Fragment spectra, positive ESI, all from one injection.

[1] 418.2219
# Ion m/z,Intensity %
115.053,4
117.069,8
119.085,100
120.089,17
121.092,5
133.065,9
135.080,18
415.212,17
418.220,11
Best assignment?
Fragments with one fitting formula: 119.085 C9H11+, 117.069 C9H9+. Observed at 47 s.

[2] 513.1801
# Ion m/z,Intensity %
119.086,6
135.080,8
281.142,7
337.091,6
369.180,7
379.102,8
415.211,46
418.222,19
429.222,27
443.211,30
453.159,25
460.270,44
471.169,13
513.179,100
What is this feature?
Losses from the precursor: C2H2O to 471.169, C2H4O2 to 453.159. Fragments with one fitting formula: 119.086 C9H11+. Observed at 48 s.

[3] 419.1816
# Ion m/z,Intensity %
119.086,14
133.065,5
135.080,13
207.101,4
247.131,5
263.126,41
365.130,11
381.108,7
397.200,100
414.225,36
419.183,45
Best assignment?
Ion formula probably C24H28NaO5+. Much of the strong signal is not assigned to this ion. Observed at 55 s.

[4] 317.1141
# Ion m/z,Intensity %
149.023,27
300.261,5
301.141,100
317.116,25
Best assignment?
Composition C16H22KO4+; not identified further. A better scan would help confirm this. Much of the strong signal is not assigned to this ion. Observed at 70 s.

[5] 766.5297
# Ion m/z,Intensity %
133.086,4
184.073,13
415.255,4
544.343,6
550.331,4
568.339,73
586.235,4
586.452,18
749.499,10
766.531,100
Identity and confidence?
Ion formula probably C39H76NO13+. A better scan would help confirm this. Observed at 74 s.

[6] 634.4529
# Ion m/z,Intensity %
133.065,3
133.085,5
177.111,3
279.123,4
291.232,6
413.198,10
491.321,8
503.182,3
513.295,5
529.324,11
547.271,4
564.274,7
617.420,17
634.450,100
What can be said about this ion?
Ion formula probably C33H64NO10+. Observed at 76 s.

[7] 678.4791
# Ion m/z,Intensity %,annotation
133.085,5,C6H13O3+
177.112,3,C8H17O4+
247.207,3,
291.231,9,C19H31O2+
413.199,4,C17H33O11+
491.323,3,C25H47O9+
529.326,5,
617.425,15,C33H61O10+
634.452,69,C33H64NO10+
661.445,14,
678.477,100,C35H68NO11+ precursor
What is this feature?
Ion formula probably C35H68NO11+. Estimated probability 0.65. Observed at 76 s.

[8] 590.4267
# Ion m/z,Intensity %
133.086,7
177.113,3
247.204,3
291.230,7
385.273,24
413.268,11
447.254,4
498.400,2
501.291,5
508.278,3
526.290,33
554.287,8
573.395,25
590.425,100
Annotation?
Ion formula probably C31H60NO9+. Observed at 79 s.

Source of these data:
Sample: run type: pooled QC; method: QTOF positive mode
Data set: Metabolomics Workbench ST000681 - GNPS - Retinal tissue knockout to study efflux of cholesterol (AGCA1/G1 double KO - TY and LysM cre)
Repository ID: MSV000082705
